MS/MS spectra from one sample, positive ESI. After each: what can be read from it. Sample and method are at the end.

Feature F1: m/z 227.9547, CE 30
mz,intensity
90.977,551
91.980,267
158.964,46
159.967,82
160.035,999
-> Likely inorganic or metal-containing ion. Estimated probability 0.80. The spectrum may be mixed. RT = 6.2 min

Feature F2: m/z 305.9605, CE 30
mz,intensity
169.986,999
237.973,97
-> Likely inorganic or metal-containing ion. A better scan would help confirm this. Estimated probability 0.78. RT = 6.2 min

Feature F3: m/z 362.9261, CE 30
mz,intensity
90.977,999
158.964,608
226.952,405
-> Likely inorganic or metal-containing ion. Estimated probability 0.80. RT = 6.2 min

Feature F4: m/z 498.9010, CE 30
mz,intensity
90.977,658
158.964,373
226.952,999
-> Reads as salt cluster ion (C7H3O10F6Na6+). Estimated probability 0.96. RT = 6.2 min

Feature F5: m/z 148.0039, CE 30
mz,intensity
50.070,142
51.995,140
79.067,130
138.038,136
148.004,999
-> Tentative composition C2H7NNaO3S+. RT = 6.2 min

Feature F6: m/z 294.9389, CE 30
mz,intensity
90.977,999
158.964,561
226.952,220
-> Likely inorganic or metal-containing ion. Estimated probability 0.80. RT = 6.2 min

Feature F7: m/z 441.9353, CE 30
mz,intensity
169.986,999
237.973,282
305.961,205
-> Likely inorganic or metal-containing ion. Estimated probability 0.80. RT = 6.2 min

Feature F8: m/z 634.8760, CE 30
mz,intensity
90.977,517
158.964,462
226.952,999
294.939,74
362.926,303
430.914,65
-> Likely inorganic or metal-containing ion. Estimated probability 0.80. RT = 6.2 min

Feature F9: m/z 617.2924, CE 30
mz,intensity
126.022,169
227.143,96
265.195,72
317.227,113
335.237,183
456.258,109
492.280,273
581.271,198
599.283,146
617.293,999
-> Mass differences fit H2O to 599.283, 2 H2O to 581.271. RT = 6.3 min

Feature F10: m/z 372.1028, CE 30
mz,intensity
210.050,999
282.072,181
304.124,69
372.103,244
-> Mass differences fit C6H10O5 to 210.050. Candidate ion formulas, none certain: C10H24NNaO10P+ (score 0.71, explains 94%). The first would be C10H24NO10P as [M+Na]+. If C10H24NNaO10P+: assigned ions: 282.072 C7H18NNaO7P+, 210.050 C4H14NNaO5P+. RT = 6.3 min

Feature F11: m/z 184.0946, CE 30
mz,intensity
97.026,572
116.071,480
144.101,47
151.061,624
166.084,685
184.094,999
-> Ion C7H15NNaO3+, likely [M+Na]+ of C7H15NO3; structure open. Class: Carboxylic acids and derivatives. A better scan would help confirm this. Estimated probability 0.78. RT = 6.3 min.
Fragment ions: 184.094: C7H15NNaO3+ (precursor) | 166.084: C7H13NNaO2+ (loss of H2O) | 144.101: C7H14NO2+ (loss of HNaO) | 116.071: C5H10NO2+ (loss of C2H5NaO) | 97.026: C3H6NaO2+ (loss of C4H9NO)

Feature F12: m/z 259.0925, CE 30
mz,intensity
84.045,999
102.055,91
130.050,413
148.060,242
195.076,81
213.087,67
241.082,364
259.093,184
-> [M+H-H2O]+ of C10H16N2O7; a weak lead is Glu-glu, NC(CCC(=O)O)C(=O)NC(CCC(=O)O)C(=O)O or something close to it. Estimated probability 0.52. RT = 6.4 min.
Candidates, with the chance of each: Glu-glu, NC(CCC(=O)O)C(=O)NC(CCC(=O)O)C(=O)O as [M+H-H2O]+, p=33% | PyroGlu-Glu, O=C(O)CCC(NC(=O)C1CCC(=O)N1)C(=O)O as [M+H]+, p=17% | .gamma.-Glutamyl-L-glutamic Acid, NC(CCC(=O)NC(CCC(=O)O)C(=O)O)C(=O)O as [M+H-H2O]+, p=8% | none of these, p=42%
Fragment ions: 259.093: C10H15N2O6+ (precursor) | 241.082: C10H13N2O5+ (loss of H2O) | 213.087: C9H13N2O4+ (loss of CH2O2) | 195.076: C9H11N2O3+ (loss of CH2O2 + H2O) | 148.060: C5H10NO4+ | 130.050: C5H8NO3+ | 102.055: C4H8NO2+ | 84.045: C4H6NO+

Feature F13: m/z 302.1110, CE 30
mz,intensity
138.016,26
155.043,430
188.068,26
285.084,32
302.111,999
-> [M+Na]+ of C13H17N3O4; a weak lead is Phe-Asn, NC(=O)CC(NC(=O)C(N)Cc1ccccc1)C(=O)O or something close to it. Class: Carboxylic acids and derivatives. Estimated probability 0.50. RT = 6.4 min.
Candidates for C13H17N3O4 [M+Na]+, with the chance of each: Phe-Asn, NC(=O)CC(NC(=O)C(N)Cc1ccccc1)C(=O)O, p=17% | asparaginyl-phenylalanine, NC(=O)CC(N)C(=O)NC(Cc1ccccc1)C(=O)O, p=7% | none of these, p=76%
Fragment ions: 302.111: C13H17N3NaO4+ (precursor) | 285.084: C13H14N2NaO4+ (loss of NH3) | 188.068: C9H11NNaO2+ | 155.043: C4H8N2NaO3+ | 138.016: C4H5NNaO3+

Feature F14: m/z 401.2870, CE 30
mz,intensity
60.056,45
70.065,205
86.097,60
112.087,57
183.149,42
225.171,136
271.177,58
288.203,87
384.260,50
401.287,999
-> [M+H]+ of C18H36N6O4; a weak lead is Arg-Ile-Ile, CCC(C)C(NC(=O)C(NC(=O)C(N)CCCN=C(N)N)C(C)CC)C(=O)O or something close to it. Class: Polypeptides. Estimated probability 0.52. RT = 6.4 min.
Candidates for C18H36N6O4 [M+H]+, with the chance of each: Arg-Ile-Ile, CCC(C)C(NC(=O)C(NC(=O)C(N)CCCN=C(N)N)C(C)CC)C(=O)O, p=10% | Arg-Leu-Leu, CC(C)CC(NC(=O)C(CC(C)C)NC(=O)C(N)CCCN=C(N)N)C(=O)O, p=5% | Arg-Leu-Ile, CCC(C)C(NC(=O)C(CC(C)C)NC(=O)C(N)CCCN=C(N)N)C(=O)O, p=4% | none of these, p=81%
Fragment ions: 401.287: C18H37N6O4+ (precursor) | 384.260: C18H34N5O4+ (loss of NH3) | 288.203: C12H26N5O3+ | 271.177: C12H23N4O3+ | 225.171: C11H21N4O+ | 183.149: C10H19N2O+ | 112.087: C5H10N3+ | 86.097: C5H12N+ | 70.065: C4H8N+

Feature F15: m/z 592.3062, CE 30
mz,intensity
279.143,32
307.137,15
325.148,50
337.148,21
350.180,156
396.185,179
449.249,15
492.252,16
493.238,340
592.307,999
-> Tentative composition C25H43N7NaO8+. Estimated probability 0.59. RT = 6.4 min.
Fragment ions: 592.307: C25H43N7NaO8+ (precursor) | 493.238: C20H34N6NaO7+ (loss of C5H9NO) | 449.249: C19H34N6NaO5+ | 396.185: C15H27N5NaO6+ | 337.148: C13H22N4NaO5+ | 325.148: C12H22N4NaO5+ | 279.143: C11H20N4NaO3+

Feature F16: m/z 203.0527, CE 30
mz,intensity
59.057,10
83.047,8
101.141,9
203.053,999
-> Tentative composition C6H12NaO6+. RT = 6.4 min

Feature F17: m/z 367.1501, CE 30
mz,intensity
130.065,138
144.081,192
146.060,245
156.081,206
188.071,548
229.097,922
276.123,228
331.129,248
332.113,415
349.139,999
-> [M+H]+ of C17H22N2O7; probably 1-beta-D-Glucopyranosyl-L-tryptophan, NC(Cc1cn(C2OC(CO)C(O)C(O)C2O)c2ccccc12)C(=O)O or a near isomer. Estimated probability 0.85. RT = 6.5 min.
Candidates for C17H22N2O7 [M+H]+, with the chance of each: Tryptophan 2-C-mannoside, NC(Cc1c(C2OC(CO)C(O)C(O)C2O)[nH]c2ccccc12)C(=O)O, p=30% | 1-beta-D-Glucopyranosyl-L-tryptophan, NC(Cc1cn(C2OC(CO)C(O)C(O)C2O)c2ccccc12)C(=O)O, p=22% | O=C(O)C1Cc2c([nH]c3ccccc23)C(C(O)C(O)C(O)C(O)CO)N1, p=3% | none of these, p=45%
Fragment ions: 349.139: C17H21N2O6+ (loss of H2O) | 332.113: C17H18NO6+ (loss of H2O + NH3) | 331.129: C17H19N2O5+ (loss of 2 H2O) | 276.123: C15H18NO4+ (loss of C2H5NO3) | 229.097: C13H13N2O2+ | 188.071: C11H10NO2+ | 156.081: C11H10N+ | 146.060: C9H8NO+ | 144.081: C10H10N+ | 130.065: C9H8N+

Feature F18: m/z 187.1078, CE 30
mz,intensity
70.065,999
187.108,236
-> [M+H]+ of C8H14N2O3; a weak lead is H-pro-ala-oh, CC(NC(=O)C1CCCN1)C(=O)O or something close to it. Class: Carboxylic acids and derivatives. Estimated probability 0.51. RT = 6.5 min.
Candidates for C8H14N2O3 [M+H]+, with the chance of each: H-pro-ala-oh, CC(NC(=O)C1CCCN1)C(=O)O, p=51% | none of these, p=49%
Fragment ions: 187.108: C8H15N2O3+ (precursor) | 70.065: C4H8N+

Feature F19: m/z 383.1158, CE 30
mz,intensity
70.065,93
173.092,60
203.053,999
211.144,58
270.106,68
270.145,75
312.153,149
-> Mass differences fit C6H12O6 to 203.053. Fragments with one fitting formula: 173.092 C7H13N2O3+, 70.065 C4H8N+. RT = 6.5 min

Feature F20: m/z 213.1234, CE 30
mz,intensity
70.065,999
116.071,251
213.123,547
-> [M+H]+ of C10H16N2O3; a weak lead is Pro-Pro, O=C(O)C1CCCN1C(=O)C1CCCN1 or something close to it. Class: Carboxylic acids and derivatives. Estimated probability 0.68. RT = 6.5 min.
Candidates for C10H16N2O3 [M+H]+, with the chance of each: Pro-Pro, O=C(O)C1CCCN1C(=O)C1CCCN1, p=68% | none of these, p=32%
Fragment ions: 213.123: C10H17N2O3+ (precursor) | 116.071: C5H10NO2+ (loss of C5H7NO) | 70.065: C4H8N+

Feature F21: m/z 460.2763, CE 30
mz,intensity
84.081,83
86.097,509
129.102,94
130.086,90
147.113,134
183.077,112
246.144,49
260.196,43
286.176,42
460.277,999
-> Ion C20H38N5O7+, likely [M+H]+ of C20H37N5O7; structure open. Estimated probability 0.87. RT = 6.6 min.
Fragment ions: 460.277: C20H38N5O7+ (precursor) | 286.176: C13H24N3O4+ | 260.196: C12H26N3O3+ | 246.144: C10H20N3O4+ | 183.077: C8H11N2O3+ | 147.113: C6H15N2O2+ | 130.086: C6H12NO2+ | 129.102: C6H13N2O+ | 86.097: C5H12N+ | 84.081: C5H10N+

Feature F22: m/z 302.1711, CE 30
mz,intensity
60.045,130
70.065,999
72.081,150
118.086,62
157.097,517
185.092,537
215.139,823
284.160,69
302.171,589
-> [M+H]+ of C13H23N3O5; probably Ser-Pro-Val, CC(C)C(NC(=O)C1CCCN1C(=O)C(N)CO)C(=O)O or a near isomer. Class: Carboxylic acids and derivatives. Estimated probability 0.73. RT = 6.6 min.
Candidates for C13H23N3O5 [M+H]+, with the chance of each: Ser-Pro-Val, CC(C)C(NC(=O)C1CCCN1C(=O)C(N)CO)C(=O)O, p=73% | none of these, p=27%
Fragment ions: 302.171: C13H24N3O5+ (precursor) | 284.160: C13H22N3O4+ (loss of H2O) | 215.139: C10H19N2O3+ (loss of C3H5NO2) | 185.092: C8H13N2O3+ | 157.097: C7H13N2O2+ | 118.086: C5H12NO2+ | 72.081: C4H10N+ | 70.065: C4H8N+ | 60.045: C2H6NO+

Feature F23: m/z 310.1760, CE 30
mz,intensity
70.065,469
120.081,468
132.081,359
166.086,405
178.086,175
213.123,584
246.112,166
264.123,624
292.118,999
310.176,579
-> The ion is C15H24N3O4+. Estimated probability 0.99. The spectrum may be mixed. RT = 6.6 min.
Fragment ions: 310.176: C15H24N3O4+ (precursor) | 264.123: C14H18NO4+ (loss of CH6N2) | 246.112: C14H16NO3+ (loss of CH8N2O) | 213.123: C10H17N2O3+ (loss of C5H7NO) | 178.086: C10H12NO2+ | 166.086: C9H12NO2+ | 132.081: C9H10N+ | 120.081: C8H10N+ | 70.065: C4H8N+

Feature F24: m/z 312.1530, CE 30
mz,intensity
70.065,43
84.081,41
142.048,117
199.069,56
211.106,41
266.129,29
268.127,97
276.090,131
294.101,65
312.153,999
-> Ion C12H23N3NaO5+, likely [M+Na]+ of C12H23N3O5; structure open. Another ion of the same compound would help confirm this. Estimated probability 0.93. RT = 6.6 min.
Fragment ions: 312.153: C12H23N3NaO5+ (precursor) | 268.127: C10H19N3NaO4+ (loss of C2H4O) | 211.106: C8H16N2NaO3+ | 199.069: C6H12N2NaO4+ | 142.048: C4H9NNaO3+ | 84.081: C5H10N+ | 70.065: C4H8N+

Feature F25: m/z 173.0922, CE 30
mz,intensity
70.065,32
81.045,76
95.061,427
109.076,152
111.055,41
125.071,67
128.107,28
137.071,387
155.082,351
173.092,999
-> [M+H]+ of C7H12N2O3; best candidate, uncertain: 4-(1H-imidazol-5-yl)butane-1,2,3-triol, OCC(O)C(O)Cc1cnc[nH]1. Estimated probability 0.64. RT = 6.6 min.
Candidates for C7H12N2O3 [M+H]+, with the chance of each: 4-(1H-imidazol-5-yl)butane-1,2,3-triol, OCC(O)C(O)Cc1cnc[nH]1, p=64% | none of these, p=36%
Fragment ions: 173.092: C7H13N2O3+ (precursor) | 155.082: C7H11N2O2+ (loss of H2O) | 137.071: C7H9N2O+ (loss of 2 H2O) | 125.071: C6H9N2O+ (loss of CH4O2) | 111.055: C5H7N2O+ (loss of C2H6O2) | 109.076: C6H9N2+ (loss of CH2O2 + H2O) | 95.061: C5H7N2+ (loss of C2H6O3) | 81.045: C4H5N2+ (loss of C3H8O3) | 70.065: C4H8N+

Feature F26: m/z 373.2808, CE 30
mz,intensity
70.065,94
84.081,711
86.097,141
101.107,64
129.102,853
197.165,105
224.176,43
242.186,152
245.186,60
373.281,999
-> [M+H]+ of C18H36N4O4; a weak lead is Leu-Lys-Leu, CC(C)CC(N)C(=O)NC(CCCCN)C(=O)NC(CC(C)C)C(=O)O or something close to it. Class: Polypeptides. Estimated probability 0.52. RT = 6.6 min.
Fragment ions: 373.281: C18H37N4O4+ (precursor) | 245.186: C12H25N2O3+ | 242.186: C12H24N3O2+ | 224.176: C12H22N3O+ | 197.165: C11H21N2O+ | 129.102: C6H13N2O+ | 101.107: C5H13N2+ | 86.097: C5H12N+ | 84.081: C5H10N+ | 70.065: C4H8N+

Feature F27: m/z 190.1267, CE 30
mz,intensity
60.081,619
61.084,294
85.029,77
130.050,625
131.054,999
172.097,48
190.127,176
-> Mass differences fit C3H9N to 131.054. Fragments with one fitting formula: 60.081 C3H10N+. RT = 6.7 min

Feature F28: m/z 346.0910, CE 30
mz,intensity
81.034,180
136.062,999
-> [M+H]+ of C11H16N5O6P; a weak lead is COP(=O)(O)OC1CC(n2cnc3c(N)ncnc32)OC1CO or something close to it. Estimated probability 0.51. RT = 6.7 min.
Candidates for C11H16N5O6P [M+H]+, with the chance of each: COP(=O)(O)OC1CC(n2cnc3c(N)ncnc32)OC1CO, p=41% | COP(=O)(O)OCC1OC(n2cnc3c(N)ncnc32)CC1O, p=6% | none of these, p=53%
Fragment ions: 136.062: C5H6N5+ | 81.034: C5H5O+

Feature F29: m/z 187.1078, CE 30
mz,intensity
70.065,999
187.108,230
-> Tentative composition C8H15N2O3+. A better scan would help confirm this. Estimated probability 0.90. RT = 6.8 min.
Candidates for C8H14N2O3 [M+H]+, with the chance of each: Alanyl-proline, CC(N)C(=O)N1CCCC1C(=O)O, p=25% | Methyl prolylglycinate, COC(=O)CNC(=O)C1CCCN1, p=4% | none of these, p=71%
Fragment ions: 187.108: C8H15N2O3+ (precursor) | 70.065: C4H8N+

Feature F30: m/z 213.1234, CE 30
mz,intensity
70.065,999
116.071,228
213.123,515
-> [M+H]+ of C10H16N2O3; a weak lead is Pro-Pro, O=C(O)C1CCCN1C(=O)C1CCCN1 or something close to it. Estimated probability 0.68. RT = 6.8 min.
Candidates for C10H16N2O3 [M+H]+, with the chance of each: Pro-Pro, O=C(O)C1CCCN1C(=O)C1CCCN1, p=68% | none of these, p=32%
Fragment ions: 213.123: C10H17N2O3+ (precursor) | 116.071: C5H10NO2+ (loss of C5H7NO) | 70.065: C4H8N+

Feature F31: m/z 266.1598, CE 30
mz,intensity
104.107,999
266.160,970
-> Tentative composition C11H24NO6+. Estimated probability 0.77. RT = 6.8 min.
Fragment ions: 266.160: C11H24NO6+ (precursor) | 104.107: C5H14NO+

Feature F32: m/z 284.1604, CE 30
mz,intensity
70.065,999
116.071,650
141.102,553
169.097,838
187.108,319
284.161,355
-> [M+H]+ of C13H21N3O4; probably Pro-Ala-Pro, CC(NC(=O)C1CCCN1)C(=O)N1CCCC1C(=O)O or a near isomer. Estimated probability 0.73. RT = 6.8 min.
Candidates for C13H21N3O4 [M+H]+, with the chance of each: Pro-Ala-Pro, CC(NC(=O)C1CCCN1)C(=O)N1CCCC1C(=O)O, p=73% | Ala-Pro-Pro, CC(N)C(=O)N1CCCC1C(=O)N1CCCC1C(=O)O, p=4% | none of these, p=23%
Fragment ions: 284.161: C13H22N3O4+ (precursor) | 187.108: C8H15N2O3+ (loss of C5H7NO) | 169.097: C8H13N2O2+ | 141.102: C7H13N2O+ | 116.071: C5H10NO2+ | 70.065: C4H8N+

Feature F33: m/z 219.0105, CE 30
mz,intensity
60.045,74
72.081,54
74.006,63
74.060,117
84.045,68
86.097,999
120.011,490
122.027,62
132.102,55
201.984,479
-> The ion is C3H11N2O5S2+. Another ion of the same compound would help confirm this. Estimated probability 0.98. RT = 6.8 min.
Fragment ions: 201.984: C3H8NO5S2+ (loss of NH3) | 122.027: C3H8NO2S+ (loss of H3NO3S) | 120.011: C3H6NO2S+ (loss of H5NO3S) | 74.060: C3H8NO+ | 74.006: C2H4NS+ | 60.045: C2H6NO+

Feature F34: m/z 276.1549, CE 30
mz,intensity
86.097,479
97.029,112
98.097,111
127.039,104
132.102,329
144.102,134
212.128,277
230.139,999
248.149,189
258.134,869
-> Fragments with one fitting formula: 144.102 C7H14NO2+, 132.102 C6H14NO2+, 127.039 C6H7O3+, 98.097 C6H12N+, 97.029 C5H5O2+, 86.097 C5H12N+. Possible markers: 86.097 (leucine or isoleucine immonium). The spectrum may be mixed. RT = 6.8 min

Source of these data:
Mass spectrometer: Thermo Q Exactive HF hybrid Orbitrap
Run type: pooled QC
Sample: material: Feces; chromatography: HILIC; XBridge BEH Amide (100 x 2.1mm,2.5um)
Study: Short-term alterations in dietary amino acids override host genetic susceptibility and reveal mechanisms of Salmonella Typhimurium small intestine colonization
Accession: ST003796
